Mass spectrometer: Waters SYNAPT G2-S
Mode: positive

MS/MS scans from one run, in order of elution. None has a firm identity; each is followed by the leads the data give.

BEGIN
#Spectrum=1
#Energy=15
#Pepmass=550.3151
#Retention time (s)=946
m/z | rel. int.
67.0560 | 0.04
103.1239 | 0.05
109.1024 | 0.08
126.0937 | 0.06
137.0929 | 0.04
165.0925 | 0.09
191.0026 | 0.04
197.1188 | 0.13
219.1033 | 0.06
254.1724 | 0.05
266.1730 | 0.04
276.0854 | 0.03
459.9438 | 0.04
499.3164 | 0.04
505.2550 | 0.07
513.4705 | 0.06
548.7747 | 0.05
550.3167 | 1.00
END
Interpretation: Losses from the precursor: C2H7N to 505.2550. Formula: undetermined. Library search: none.

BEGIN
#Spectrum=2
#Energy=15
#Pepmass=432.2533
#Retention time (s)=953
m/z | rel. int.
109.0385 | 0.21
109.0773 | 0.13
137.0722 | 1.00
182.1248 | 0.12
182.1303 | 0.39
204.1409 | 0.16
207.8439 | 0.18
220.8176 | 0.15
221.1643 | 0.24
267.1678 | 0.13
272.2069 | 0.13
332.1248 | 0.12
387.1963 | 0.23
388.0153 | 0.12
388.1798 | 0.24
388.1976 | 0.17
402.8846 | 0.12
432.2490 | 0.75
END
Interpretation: Losses from the precursor: C2H7N to 387.1963. Formula: undetermined. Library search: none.

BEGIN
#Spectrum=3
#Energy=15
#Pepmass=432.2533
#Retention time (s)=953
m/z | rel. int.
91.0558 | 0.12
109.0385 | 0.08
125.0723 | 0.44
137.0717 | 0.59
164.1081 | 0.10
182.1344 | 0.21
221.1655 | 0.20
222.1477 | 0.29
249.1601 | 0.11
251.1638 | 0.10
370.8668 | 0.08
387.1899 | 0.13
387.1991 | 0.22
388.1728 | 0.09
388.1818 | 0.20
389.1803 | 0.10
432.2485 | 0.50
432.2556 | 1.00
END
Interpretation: Formula: undetermined. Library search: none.

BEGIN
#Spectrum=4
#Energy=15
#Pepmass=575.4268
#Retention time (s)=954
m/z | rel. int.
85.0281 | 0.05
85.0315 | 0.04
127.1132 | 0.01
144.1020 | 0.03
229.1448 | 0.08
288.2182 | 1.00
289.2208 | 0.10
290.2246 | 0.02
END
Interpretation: Possibly a dimer of the ion at 288.2182. Formula: undetermined. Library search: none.

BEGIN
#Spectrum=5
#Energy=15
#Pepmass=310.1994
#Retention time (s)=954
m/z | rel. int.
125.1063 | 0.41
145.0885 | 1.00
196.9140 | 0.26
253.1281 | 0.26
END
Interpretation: Tentative composition C17H28NO4+. (p = 0.51)

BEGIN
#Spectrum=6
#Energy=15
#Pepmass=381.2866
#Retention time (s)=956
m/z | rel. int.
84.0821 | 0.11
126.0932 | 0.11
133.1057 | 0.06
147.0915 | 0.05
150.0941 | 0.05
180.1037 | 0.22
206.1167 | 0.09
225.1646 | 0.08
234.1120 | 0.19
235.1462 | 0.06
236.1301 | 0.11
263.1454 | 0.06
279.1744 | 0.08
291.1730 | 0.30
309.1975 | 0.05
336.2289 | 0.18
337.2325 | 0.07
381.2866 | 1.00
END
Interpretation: Tentative composition C20H37N4O3+. This scan alone may not settle the call.

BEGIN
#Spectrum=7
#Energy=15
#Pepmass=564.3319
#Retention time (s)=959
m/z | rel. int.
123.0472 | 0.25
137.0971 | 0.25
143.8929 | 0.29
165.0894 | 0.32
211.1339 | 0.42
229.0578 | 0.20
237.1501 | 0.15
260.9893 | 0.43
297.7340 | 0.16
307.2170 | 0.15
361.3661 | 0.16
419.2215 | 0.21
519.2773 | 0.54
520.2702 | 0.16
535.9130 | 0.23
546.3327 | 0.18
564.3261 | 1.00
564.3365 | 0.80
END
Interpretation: Losses from the precursor: C2H7N to 519.2773. Formula: undetermined. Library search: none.

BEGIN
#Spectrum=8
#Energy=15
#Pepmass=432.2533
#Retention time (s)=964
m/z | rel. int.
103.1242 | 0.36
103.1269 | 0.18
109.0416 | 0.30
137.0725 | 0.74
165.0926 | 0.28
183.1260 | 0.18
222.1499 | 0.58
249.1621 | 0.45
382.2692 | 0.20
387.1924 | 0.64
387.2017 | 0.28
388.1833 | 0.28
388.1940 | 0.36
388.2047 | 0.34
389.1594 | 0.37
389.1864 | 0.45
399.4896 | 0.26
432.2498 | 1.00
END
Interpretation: Losses from the precursor: C2H7N to 387.1924. Formula: undetermined. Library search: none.
